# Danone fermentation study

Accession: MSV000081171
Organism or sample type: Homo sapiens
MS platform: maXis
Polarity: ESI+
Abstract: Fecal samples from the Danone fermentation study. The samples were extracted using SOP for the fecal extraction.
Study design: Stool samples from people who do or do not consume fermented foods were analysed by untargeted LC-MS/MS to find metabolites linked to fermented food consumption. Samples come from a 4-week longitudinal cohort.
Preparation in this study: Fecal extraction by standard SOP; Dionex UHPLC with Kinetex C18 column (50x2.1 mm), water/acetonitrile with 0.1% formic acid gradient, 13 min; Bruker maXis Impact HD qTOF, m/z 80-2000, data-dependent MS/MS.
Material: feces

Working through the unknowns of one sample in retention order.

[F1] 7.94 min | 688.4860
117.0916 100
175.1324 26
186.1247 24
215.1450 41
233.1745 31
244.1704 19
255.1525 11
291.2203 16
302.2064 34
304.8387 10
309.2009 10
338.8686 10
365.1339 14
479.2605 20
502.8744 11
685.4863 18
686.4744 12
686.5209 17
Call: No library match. Formula: undetermined. By mass alone: 117.0916 C6H13O2+.

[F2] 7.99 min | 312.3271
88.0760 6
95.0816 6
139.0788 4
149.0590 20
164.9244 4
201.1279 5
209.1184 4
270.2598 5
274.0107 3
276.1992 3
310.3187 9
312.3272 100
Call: Ion formula C20H42NO+; adduct and structure open. A better scan would help confirm this.

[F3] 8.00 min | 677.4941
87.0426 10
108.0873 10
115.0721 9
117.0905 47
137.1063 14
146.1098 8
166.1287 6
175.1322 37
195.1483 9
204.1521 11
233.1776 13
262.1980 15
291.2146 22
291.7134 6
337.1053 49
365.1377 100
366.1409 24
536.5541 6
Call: Best ion formula, uncertain: C40H69O8+. A better scan would help confirm this.

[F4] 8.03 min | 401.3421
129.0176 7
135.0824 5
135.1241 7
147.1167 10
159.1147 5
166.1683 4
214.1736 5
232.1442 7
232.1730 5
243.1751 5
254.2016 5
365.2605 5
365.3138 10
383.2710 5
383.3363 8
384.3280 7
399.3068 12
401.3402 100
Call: Best ion formula, uncertain: C27H45O2+.

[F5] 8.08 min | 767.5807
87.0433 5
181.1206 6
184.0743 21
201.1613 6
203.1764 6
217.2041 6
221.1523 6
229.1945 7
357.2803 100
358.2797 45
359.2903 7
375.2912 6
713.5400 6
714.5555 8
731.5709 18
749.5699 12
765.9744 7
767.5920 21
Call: C48H79O7+; most likely C48H78O7 as [M+H]+. No structure assigned. Likely class: Steroids and steroid derivatives.
Possible structures for C48H78O7 [M+H]+ (probability): CC(CCC(=O)OC1CCC2(C)C(C1)CC(O)C1C2CCC2(C)C(C(C)CCC(=O)O)CCC12)C1CCC2C3C(O)CC4CC(O)CCC4(C)C3CCC12C (0.14); CC(CCC(=O)OC(=O)CCC(C)C1CCC2C3C(O)CC4CC(O)CCC4(C)C3CCC12C)C1CCC2C3C(O)CC4CC(O)CCC4(C)C3CCC12C (0.08); something else (0.78)
Peaks: 87.0433 C4H7O2+; 221.1523 C14H21O2+; 229.1945 C17H25+; 357.2803 C24H37O2+; 749.5699 C48H77O6+

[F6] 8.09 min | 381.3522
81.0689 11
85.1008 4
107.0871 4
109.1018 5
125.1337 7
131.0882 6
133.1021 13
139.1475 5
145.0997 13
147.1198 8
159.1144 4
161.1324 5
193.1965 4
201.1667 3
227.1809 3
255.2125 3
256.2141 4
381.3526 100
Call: Best ion formula, uncertain: C28H45+.

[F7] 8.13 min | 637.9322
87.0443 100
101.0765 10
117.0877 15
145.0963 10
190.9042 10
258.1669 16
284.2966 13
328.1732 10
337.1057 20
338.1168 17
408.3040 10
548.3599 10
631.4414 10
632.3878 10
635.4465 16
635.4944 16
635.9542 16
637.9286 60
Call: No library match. Formula: undetermined. By mass alone: 145.0963 C6H13N2O2+, 87.0443 C4H7O2+.

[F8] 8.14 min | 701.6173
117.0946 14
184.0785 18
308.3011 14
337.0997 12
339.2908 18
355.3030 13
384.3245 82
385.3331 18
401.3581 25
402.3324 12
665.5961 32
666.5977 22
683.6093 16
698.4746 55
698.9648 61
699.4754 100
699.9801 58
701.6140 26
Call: Best ion formula, uncertain: C44H81N2O4+. Some main peaks are unassigned, so the spectrum may be mixed.

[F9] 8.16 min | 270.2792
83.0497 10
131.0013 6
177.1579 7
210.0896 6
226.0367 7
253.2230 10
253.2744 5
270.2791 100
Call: Best ion formula, uncertain: C17H36NO+.

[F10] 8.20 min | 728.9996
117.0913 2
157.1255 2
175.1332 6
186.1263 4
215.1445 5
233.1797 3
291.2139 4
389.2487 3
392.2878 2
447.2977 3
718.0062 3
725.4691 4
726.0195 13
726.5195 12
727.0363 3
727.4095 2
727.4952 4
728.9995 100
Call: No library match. Formula: undetermined. By mass alone: 117.0913 C6H13O2+.

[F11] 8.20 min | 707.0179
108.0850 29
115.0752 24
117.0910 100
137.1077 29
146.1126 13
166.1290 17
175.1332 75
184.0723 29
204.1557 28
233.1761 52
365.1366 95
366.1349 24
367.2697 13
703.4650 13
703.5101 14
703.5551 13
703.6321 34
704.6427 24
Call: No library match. Formula: undetermined. By mass alone: 137.1077 C8H13N2+, 117.0910 C6H13O2+.

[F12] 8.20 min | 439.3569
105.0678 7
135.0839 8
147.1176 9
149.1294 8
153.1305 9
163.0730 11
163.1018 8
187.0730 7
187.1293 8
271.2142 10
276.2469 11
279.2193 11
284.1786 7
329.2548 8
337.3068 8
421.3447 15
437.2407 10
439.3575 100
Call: Best ion formula, uncertain: C30H47O2+.

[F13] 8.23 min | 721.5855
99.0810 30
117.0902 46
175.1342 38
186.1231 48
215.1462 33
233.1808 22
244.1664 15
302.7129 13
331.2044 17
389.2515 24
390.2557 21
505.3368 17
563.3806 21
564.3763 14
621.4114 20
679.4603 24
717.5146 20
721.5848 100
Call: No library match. Formula: undetermined. By mass alone: 99.0810 C6H11O+.

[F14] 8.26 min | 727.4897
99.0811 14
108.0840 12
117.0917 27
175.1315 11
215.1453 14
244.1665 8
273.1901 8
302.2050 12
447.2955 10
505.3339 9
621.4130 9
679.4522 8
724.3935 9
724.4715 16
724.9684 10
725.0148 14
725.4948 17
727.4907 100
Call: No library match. Formula: undetermined. By mass alone: 117.0917 C6H13O2+, 99.0811 C6H11O+.

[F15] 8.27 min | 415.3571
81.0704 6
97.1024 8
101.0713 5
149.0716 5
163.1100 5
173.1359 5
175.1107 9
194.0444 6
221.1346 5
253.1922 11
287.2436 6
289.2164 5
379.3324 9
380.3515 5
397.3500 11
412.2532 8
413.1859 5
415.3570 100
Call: Best ion formula, uncertain: C28H47O2+.
